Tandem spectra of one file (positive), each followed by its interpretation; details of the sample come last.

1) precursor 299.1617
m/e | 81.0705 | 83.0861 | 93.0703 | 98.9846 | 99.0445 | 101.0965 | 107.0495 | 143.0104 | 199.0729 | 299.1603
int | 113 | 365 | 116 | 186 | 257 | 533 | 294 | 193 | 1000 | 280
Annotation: Tentatively Bis(2-butoxyethyl) hydrogen phosphate, CCCCOCCOP(=O)(O)OCCOCCCC (C12H27O6P, [M+H]+). RT 3.3 min.
Fragment ions: 81.0705 C6H9+ | 83.0861 C6H11+ | 93.0703 C7H9+ | 98.9846 H4O4P+ | 99.0445 C5H7O2+ | 101.0965 C6H13O+ | 107.0495 C7H7O+ | 143.0104 C2H8O5P+ | 199.0729 C6H16O5P+ | 299.1603 C12H28O6P+ precursor
Ranked candidates for C12H27O6P [M+H]+: Bis(2-butoxyethyl) hydrogen phosphate, CCCCOCCOP(=O)(O)OCCOCCCC: 59% | other: 41%

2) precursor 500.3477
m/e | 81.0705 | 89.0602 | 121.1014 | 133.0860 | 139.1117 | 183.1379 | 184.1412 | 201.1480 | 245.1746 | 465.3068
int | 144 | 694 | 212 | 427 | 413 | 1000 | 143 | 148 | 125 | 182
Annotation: Small ions: 121.1014 C9H13+, 89.0602 C4H9O2+, 81.0705 C6H9+. RT 3.6 min.

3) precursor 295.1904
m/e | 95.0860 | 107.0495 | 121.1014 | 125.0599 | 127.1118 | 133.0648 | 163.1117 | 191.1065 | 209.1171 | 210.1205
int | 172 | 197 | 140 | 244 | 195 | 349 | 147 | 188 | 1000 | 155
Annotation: C17H27O4+; most likely C17H26O4 as [M+H]+. No structure assigned. RT 3.5 min.
Fragment ions: 95.0860 C7H11+ | 107.0495 C7H7O+ | 121.1014 C9H13+ | 125.0599 C7H9O2+ | 127.1118 C8H15O+ | 133.0648 C9H9O+ | 163.1117 C11H15O+ | 191.1065 C12H15O2+ | 209.1171 C12H17O3+

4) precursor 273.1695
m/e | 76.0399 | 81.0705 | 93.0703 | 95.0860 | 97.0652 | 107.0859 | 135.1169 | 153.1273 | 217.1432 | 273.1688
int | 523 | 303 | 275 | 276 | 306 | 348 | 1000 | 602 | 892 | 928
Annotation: C14H25O5+; most likely C14H24O5 as [M+H]+. No structure assigned. A better scan would help confirm this. RT 3.4 min.
Fragment ions: 81.0705 C6H9+ | 93.0703 C7H9+ | 95.0860 C7H11+ | 97.0652 C6H9O+ | 107.0859 C8H11+ | 135.1169 C10H15+ | 153.1273 C10H17O+ | 217.1432 C11H21O4+ | 273.1688 C14H25O5+ precursor

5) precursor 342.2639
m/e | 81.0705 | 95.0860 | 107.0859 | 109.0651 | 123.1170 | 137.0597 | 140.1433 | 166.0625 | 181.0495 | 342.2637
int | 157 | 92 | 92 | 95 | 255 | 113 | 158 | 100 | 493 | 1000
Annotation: Ion formula probably C19H36NO4+. RT 3.3 min.
Fragment ions: 81.0705 C6H9+ | 95.0860 C7H11+ | 107.0859 C8H11+ | 109.0651 C7H9O+ | 123.1170 C9H15+ | 137.0597 C8H9O2+ | 140.1433 C9H18N+ | 166.0625 C9H10O3+• | 342.2637 C19H36NO4+ precursor

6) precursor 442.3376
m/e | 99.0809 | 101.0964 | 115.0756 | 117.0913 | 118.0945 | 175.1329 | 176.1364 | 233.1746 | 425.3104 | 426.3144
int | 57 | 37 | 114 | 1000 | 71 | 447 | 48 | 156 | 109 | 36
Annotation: Likely PPG (7), CC(O)COC(C)COC(C)COC(C)COC(C)COC(C)COC(C)CO (C21H44O8, [M+NH4]+). Class: Organooxygen compounds. RT 3.6 min.
Fragment ions: 99.0809 C6H11O+ | 115.0756 C6H11O2+ | 117.0913 C6H13O2+ | 175.1329 C9H19O3+ | 233.1746 C12H25O4+ | 425.3104 C21H45O8+
Ranked candidates for C21H44O8 [M+NH4]+: PPG (7), CC(O)COC(C)COC(C)COC(C)COC(C)COC(C)COC(C)CO: 76% | CC(O)COCC(C)OCC(C)OCC(C)OCC(C)OCC(C)OCC(C)O: 4% | other: 20%

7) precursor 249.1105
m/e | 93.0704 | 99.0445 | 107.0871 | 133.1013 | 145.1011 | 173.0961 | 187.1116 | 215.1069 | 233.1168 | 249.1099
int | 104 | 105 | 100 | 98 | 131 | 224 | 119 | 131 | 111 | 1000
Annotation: C12H18NaO4+; most likely C12H18O4 as [M+Na]+. No structure assigned. A better scan would help confirm this. RT 3.4 min.
Fragment ions: 93.0704 C7H9+ | 99.0445 C5H7O2+ | 145.1011 C11H13+ | 173.0961 C12H13O+ | 249.1099 C12H18NaO4+ precursor

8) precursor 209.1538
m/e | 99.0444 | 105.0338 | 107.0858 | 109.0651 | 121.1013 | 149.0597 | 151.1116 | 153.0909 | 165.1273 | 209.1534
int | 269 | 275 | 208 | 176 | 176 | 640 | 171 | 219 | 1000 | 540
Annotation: C13H21O2+; most likely C13H20O2 as [M+H]+. No structure assigned. RT 3.2 min.
Fragment ions: 99.0444 C5H7O2+ | 105.0338 C7H5O+ | 107.0858 C8H11+ | 109.0651 C7H9O+ | 121.1013 C9H13+ | 151.1116 C10H15O+ | 153.0909 C9H13O2+ | 165.1273 C11H17O+ | 209.1534 C13H21O2+ precursor

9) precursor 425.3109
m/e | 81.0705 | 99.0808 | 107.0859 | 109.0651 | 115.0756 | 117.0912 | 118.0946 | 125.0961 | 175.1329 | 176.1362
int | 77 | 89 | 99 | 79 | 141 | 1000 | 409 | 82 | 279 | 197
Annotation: [M+H]+ of C21H44O8; probably PPG (7), CC(O)COC(C)COC(C)COC(C)COC(C)COC(C)COC(C)CO or a near isomer. Class: Organooxygen compounds. RT 3.6 min.
Fragment ions: 81.0705 C6H9+ | 99.0808 C6H11O+ | 107.0859 C8H11+ | 109.0651 C7H9O+ | 115.0756 C6H11O2+ | 117.0912 C6H13O2+ | 175.1329 C9H19O3+
Ranked candidates for C21H44O8 [M+H]+: PPG (7), CC(O)COC(C)COC(C)COC(C)COC(C)COC(C)COC(C)CO: 33% | OCCCOCCCOCCCOCCCOCCCOCCCOCCCO: 5% | CC(O)COCC(C)OCC(C)OCC(C)OCC(C)OCC(C)OCC(C)O: 4% | other: 58%

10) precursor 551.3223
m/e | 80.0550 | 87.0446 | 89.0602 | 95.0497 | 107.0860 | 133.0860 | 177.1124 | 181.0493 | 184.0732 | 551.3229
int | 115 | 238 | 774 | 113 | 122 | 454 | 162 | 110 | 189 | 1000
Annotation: Candidate ion formulas, none certain: C30H47O9+ 0.85. Assuming C30H47O9+: main product ions: 181.0493 C9H9O4+, 177.1124 C8H17O4+, 107.0860 C8H11+, 95.0497 C6H7O+, 89.0602 C4H9O2+, 87.0446 C4H7O2+. RT 3.5 min.

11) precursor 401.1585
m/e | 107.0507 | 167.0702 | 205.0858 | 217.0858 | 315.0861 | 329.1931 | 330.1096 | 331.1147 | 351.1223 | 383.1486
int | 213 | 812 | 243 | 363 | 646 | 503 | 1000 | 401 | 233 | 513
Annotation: Composition C22H25O7+; not identified further. A better scan would help confirm this. RT 3.4 min.
Fragment ions: 167.0702 C9H11O3+ | 205.0858 C12H13O3+ | 217.0858 C13H13O3+ | 315.0861 C17H15O6+ | 330.1096 C18H18O6+• | 351.1223 C21H19O5+ | 383.1486 C22H23O6+
Ranked candidates for C22H26O8 [M+H-H2O]+: syringaresinol, COc1cc(C2OCC3C(c4cc(OC)c(O)c(OC)c4)OCC23)cc(OC)c1O: 30% | other: 70%

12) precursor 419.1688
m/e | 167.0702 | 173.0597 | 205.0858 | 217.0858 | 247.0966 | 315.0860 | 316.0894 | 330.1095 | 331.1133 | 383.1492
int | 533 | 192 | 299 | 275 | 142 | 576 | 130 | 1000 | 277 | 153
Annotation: [M+H]+ of C22H26O8; probably syringaresinol, COc1cc(C2OCC3C(c4cc(OC)c(O)c(OC)c4)OCC23)cc(OC)c1O or a near isomer. RT 3.3 min.
Fragment ions: 167.0702 C9H11O3+ | 173.0597 C11H9O2+ | 205.0858 C12H13O3+ | 217.0858 C13H13O3+ | 247.0966 C14H15O4+ | 315.0860 C17H15O6+ | 330.1095 C18H18O6+• | 383.1492 C22H23O6+
Ranked candidates for C22H26O8 [M+H]+: syringaresinol, COc1cc(C2OCC3C(c4cc(OC)c(O)c(OC)c4)OCC23)cc(OC)c1O: 33% | other: 67%

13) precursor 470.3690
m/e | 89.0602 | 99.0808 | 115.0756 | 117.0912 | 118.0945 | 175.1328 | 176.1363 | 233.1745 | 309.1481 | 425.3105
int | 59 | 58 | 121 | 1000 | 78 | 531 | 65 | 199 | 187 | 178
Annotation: C23H52NO8+; most likely C23H48O8 as [M+NH4]+. No structure assigned. RT 3.6 min.
Fragment ions: 89.0602 C4H9O2+ | 99.0808 C6H11O+ | 115.0756 C6H11O2+ | 117.0912 C6H13O2+ | 175.1328 C9H19O3+ | 233.1745 C12H25O4+ | 425.3105 C21H45O8+
Ranked candidates for C23H48O8 [M+NH4]+: CCOCC(C)OCC(C)OCC(C)OCC(C)OCC(C)OCC(C)OCC(C)O: 37% | CCOC(C)COC(C)COC(C)COC(C)COC(C)COC(C)COC(C)CO: 9% | other: 54%

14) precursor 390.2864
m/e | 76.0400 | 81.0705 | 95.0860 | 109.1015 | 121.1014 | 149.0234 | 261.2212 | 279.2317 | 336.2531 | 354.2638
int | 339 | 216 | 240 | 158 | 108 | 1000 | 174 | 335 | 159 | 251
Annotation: C20H40NO6+; most likely C20H39NO6 as [M+H]+. No structure assigned. A better scan would help confirm this. RT 3.5 min.
Fragment ions: 76.0400 C2H6NO2+ | 81.0705 C6H9+ | 95.0860 C7H11+ | 109.1015 C8H13+ | 121.1014 C9H13+ | 149.0234 C8H5O3+ | 261.2212 C18H29O+ | 279.2317 C18H31O2+ | 336.2531 C20H34NO3+ | 354.2638 C20H36NO4+
Ranked candidates for C20H39NO6 [M+H]+: O=C(O)CNC(=O)CCCCCCCC(O)C(O)CCCCCCCCO (in silico): 10% | other: 90%

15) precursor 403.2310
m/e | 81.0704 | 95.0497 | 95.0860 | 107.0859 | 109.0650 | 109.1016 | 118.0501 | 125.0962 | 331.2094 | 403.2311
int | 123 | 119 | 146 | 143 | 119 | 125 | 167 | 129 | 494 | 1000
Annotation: Ion formula probably C20H35O8+. A better scan would help confirm this. RT 3.4 min.
Fragment ions: 81.0704 C6H9+ | 95.0497 C6H7O+ | 95.0860 C7H11+ | 107.0859 C8H11+ | 109.0650 C7H9O+ | 109.1016 C8H13+ | 403.2311 C20H35O8+ precursor

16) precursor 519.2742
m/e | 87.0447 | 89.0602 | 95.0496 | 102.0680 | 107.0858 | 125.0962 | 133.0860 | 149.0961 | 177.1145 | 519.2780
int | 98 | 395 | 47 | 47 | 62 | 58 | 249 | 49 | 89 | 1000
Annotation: Small ions: 107.0858 C8H11+, 95.0496 C6H7O+, 89.0602 C4H9O2+, 87.0447 C4H7O2+. RT 3.4 min.

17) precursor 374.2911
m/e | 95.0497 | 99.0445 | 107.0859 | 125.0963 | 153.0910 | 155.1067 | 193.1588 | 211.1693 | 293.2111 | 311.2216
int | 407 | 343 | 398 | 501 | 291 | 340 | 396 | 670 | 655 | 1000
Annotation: Ion formula probably C20H40NO5+. A better scan would help confirm this. RT 3.4 min.
Fragment ions: 95.0497 C6H7O+ | 99.0445 C5H7O2+ | 107.0859 C8H11+ | 153.0910 C9H13O2+ | 155.1067 C9H15O2+ | 193.1588 C13H21O+ | 211.1693 C13H23O2+ | 293.2111 C18H29O3+ | 311.2216 C18H31O4+

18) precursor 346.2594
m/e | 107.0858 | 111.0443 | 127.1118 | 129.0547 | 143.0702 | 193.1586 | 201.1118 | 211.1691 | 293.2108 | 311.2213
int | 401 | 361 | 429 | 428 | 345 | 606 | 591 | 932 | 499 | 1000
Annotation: C18H36NO5+; most likely C18H32O5 as [M+NH4]+. No structure assigned. A better scan would help confirm this. RT 3.4 min.
Fragment ions: 107.0858 C8H11+ | 111.0443 C6H7O2+ | 127.1118 C8H15O+ | 129.0547 C6H9O3+ | 143.0702 C7H11O3+ | 201.1118 C10H17O4+ | 211.1691 C13H23O2+ | 293.2108 C18H29O3+ | 311.2213 C18H31O4+

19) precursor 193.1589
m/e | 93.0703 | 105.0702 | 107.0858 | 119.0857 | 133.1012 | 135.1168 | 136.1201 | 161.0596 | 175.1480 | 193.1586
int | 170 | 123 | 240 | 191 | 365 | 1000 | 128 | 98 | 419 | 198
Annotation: C13H21O+; most likely C13H20O as [M+H]+. No structure assigned. RT 3.6 min.
Fragment ions: 93.0703 C7H9+ | 105.0702 C8H9+ | 107.0858 C8H11+ | 119.0857 C9H11+ | 135.1168 C10H15+ | 175.1480 C13H19+ | 193.1586 C13H21O+ precursor
Ranked candidates for C13H20O [M+H]+: Ionone, CC(=O)C=CC1C(C)=CCCC1(C)C: 10% | 1-(3-methyl-6-prop-1-en-2-ylcyclohex-2-en-1-yl)propan-2-one, C=C(C)C1CCC(C)=CC1CC(C)=O: 5% | pseudoionone, CC(=O)C=CC=C(C)CCC=C(C)C: 4% | other: 81%

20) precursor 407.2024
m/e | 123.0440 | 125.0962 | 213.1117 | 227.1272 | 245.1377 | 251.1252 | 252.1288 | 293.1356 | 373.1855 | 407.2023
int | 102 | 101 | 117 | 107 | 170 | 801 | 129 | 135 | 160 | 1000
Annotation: Candidate ion formulas, none certain: C17H31N2O9+ 0.70. If right, neutral C17H30N2O9, [M+H]+. Assuming C17H31N2O9+: assigned ions: 293.1356 C11H21N2O7+, 251.1252 C9H19N2O6+, 245.1377 C12H21O5+, 227.1272 C12H19O4+, 213.1117 C11H17O4+, 123.0440 C7H7O2+. RT 3.4 min.

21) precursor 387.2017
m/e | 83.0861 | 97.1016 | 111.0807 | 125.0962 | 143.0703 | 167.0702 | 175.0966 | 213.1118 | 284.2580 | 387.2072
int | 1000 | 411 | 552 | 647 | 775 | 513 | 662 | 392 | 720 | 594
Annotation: Small ions: 111.0807 C7H11O+, 97.1016 C7H13+, 83.0861 C6H11+. RT 3.6 min.

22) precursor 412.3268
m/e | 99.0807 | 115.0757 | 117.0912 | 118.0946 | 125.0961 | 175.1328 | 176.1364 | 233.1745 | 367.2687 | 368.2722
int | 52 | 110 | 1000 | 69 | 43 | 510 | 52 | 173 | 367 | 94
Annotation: Ion formula probably C20H46NO7+. RT 3.3 min.
Fragment ions: 99.0807 C6H11O+ | 115.0757 C6H11O2+ | 117.0912 C6H13O2+ | 175.1328 C9H19O3+ | 367.2687 C18H39O7+
Ranked candidates for C20H42O7 [M+NH4]+: CCOCC(C)OCC(C)OCC(C)OCC(C)OCC(C)OCC(C)O: 21% | CCOC(C)COC(C)COC(C)COC(C)COC(C)COC(C)CO: 9% | other: 70%

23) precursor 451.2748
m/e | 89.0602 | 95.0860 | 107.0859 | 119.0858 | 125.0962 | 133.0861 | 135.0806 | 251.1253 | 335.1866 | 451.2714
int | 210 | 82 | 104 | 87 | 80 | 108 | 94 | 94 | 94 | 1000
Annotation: Small ions: 119.0858 C9H11+, 107.0859 C8H11+, 95.0860 C7H11+, 89.0602 C4H9O2+. Candidate ion formulas, none certain: C19H39N4O8+ 0.25. RT 3.4 min.

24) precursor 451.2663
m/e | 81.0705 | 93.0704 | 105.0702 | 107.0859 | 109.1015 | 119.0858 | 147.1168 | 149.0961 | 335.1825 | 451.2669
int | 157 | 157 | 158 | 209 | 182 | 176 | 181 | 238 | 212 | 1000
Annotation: Small ions: 147.1168 C11H15+, 119.0858 C9H11+, 109.1015 C8H13+, 107.0859 C8H11+, 105.0702 C8H9+, 93.0704 C7H9+, 81.0705 C6H9+. Candidate ion formulas, none certain: C23H40NaO7+ 0.21. RT 3.6 min.

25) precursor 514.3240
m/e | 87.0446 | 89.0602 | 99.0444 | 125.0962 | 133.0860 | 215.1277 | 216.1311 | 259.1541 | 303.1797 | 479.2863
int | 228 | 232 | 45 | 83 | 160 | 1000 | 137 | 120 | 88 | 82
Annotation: C23H48NO11+; most likely C23H44O11 as [M+NH4]+. No structure assigned. RT 3.4 min.
Fragment ions: 87.0446 C4H7O2+ | 89.0602 C4H9O2+ | 99.0444 C5H7O2+ | 215.1277 C11H19O4+ | 259.1541 C13H23O5+ | 479.2863 C23H43O10+

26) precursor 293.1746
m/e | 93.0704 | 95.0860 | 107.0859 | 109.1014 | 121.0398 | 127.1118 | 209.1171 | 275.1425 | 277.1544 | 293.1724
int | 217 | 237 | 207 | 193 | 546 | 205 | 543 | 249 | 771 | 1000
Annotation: Small ions: 109.1014 C8H13+, 107.0859 C8H11+, 95.0860 C7H11+, 93.0704 C7H9+. RT 3.5 min.

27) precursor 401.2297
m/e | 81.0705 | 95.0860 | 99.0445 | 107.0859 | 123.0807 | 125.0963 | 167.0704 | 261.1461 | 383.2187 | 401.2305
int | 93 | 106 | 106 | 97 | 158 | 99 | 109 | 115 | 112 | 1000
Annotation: C22H34NaO5+; most likely C22H34O5 as [M+Na]+. No structure assigned. Another ion of the same compound would help confirm this. RT 3.6 min.
Fragment ions: 81.0705 C6H9+ | 95.0860 C7H11+ | 99.0445 C5H7O2+ | 107.0859 C8H11+ | 167.0704 C9H11O3+ | 261.1461 C14H22NaO3+ | 383.2187 C22H32NaO4+ | 401.2305 C22H34NaO5+ precursor

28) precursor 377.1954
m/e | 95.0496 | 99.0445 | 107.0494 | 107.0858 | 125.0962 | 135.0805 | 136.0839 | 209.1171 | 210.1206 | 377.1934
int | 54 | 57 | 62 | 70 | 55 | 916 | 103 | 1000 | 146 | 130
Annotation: Tentatively Bisphenol A bis(2,3-dihydroxypropyl) ether, CC(C)(c1ccc(OCC(O)CO)cc1)c1ccc(OCC(O)CO)cc1 (C21H28O6, [M+H]+). Class: Benzene and substituted derivatives. RT 3.5 min.
Fragment ions: 95.0496 C6H7O+ | 99.0445 C5H7O2+ | 107.0494 C7H7O+ | 107.0858 C8H11+ | 209.1171 C12H17O3+ | 377.1934 C21H29O6+ precursor
Ranked candidates for C21H28O6 [M+H]+: Bisphenol A bis(2,3-dihydroxypropyl) ether, CC(C)(c1ccc(OCC(O)CO)cc1)c1ccc(OCC(O)CO)cc1: 53% | CC(C)(c1ccccc1OCC(O)CO)c1ccccc1OCC(O)CO: 4% | other: 43%

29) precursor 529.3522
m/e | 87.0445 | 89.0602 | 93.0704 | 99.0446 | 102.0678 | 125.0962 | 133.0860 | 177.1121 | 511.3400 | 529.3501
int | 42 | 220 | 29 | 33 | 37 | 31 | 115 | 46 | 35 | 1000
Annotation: Small ions: 99.0446 C5H7O2+, 93.0704 C7H9+, 89.0602 C4H9O2+, 87.0445 C4H7O2+. RT 3.6 min.

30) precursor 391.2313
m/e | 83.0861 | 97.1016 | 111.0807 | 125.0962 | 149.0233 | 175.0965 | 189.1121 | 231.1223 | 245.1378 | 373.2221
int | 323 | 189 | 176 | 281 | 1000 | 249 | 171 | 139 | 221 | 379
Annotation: Ion formula probably C19H35O8+. RT 3.6 min.
Fragment ions: 83.0861 C6H11+ | 97.1016 C7H13+ | 111.0807 C7H11O+ | 149.0233 C8H5O3+ | 175.0965 C8H15O4+ | 189.1121 C9H17O4+ | 231.1223 C11H19O5+ | 245.1378 C12H21O5+ | 373.2221 C19H33O7+

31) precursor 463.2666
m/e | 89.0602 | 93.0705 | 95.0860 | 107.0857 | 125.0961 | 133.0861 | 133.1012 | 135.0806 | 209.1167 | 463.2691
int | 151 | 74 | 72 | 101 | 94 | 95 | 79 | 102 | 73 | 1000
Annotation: Ion formula probably C26H39O7+. May be an in-source fragment. RT 3.6 min.
Fragment ions: 93.0705 C7H9+ | 95.0860 C7H11+ | 107.0857 C8H11+ | 209.1167 C12H17O3+ | 463.2691 C26H39O7+ precursor

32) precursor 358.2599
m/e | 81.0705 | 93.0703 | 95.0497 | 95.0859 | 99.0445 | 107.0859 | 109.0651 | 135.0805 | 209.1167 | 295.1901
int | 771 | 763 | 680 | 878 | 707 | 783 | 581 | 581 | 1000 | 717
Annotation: Ion formula probably C19H36NO5+. RT 3.5 min.
Fragment ions: 81.0705 C6H9+ | 93.0703 C7H9+ | 95.0497 C6H7O+ | 95.0859 C7H11+ | 99.0445 C5H7O2+ | 107.0859 C8H11+ | 109.0651 C7H9O+ | 295.1901 C17H27O4+

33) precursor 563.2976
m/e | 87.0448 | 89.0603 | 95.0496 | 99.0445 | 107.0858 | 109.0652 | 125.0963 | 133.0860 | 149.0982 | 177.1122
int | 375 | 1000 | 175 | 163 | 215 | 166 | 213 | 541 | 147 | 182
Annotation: Small ions: 109.0652 C7H9O+, 107.0858 C8H11+, 99.0445 C5H7O2+, 95.0496 C6H7O+, 89.0603 C4H9O2+, 87.0448 C4H7O2+. RT 3.5 min.

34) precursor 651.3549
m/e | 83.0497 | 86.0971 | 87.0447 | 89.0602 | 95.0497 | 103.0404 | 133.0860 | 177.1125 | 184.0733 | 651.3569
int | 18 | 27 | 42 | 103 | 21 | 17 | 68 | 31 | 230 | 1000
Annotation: Small ions: 95.0497 C6H7O+, 89.0602 C4H9O2+, 87.0447 C4H7O2+, 86.0971 C5H12N+, 83.0497 C5H7O+. RT 3.5 min.

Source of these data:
Listed for the study as a whole: Homo sapiens, environmental samples
MS platform: Orbitrap (Q-Exactive)
Preparation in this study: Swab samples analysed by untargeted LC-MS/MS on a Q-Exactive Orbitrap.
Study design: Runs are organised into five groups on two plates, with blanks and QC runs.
Material: swab
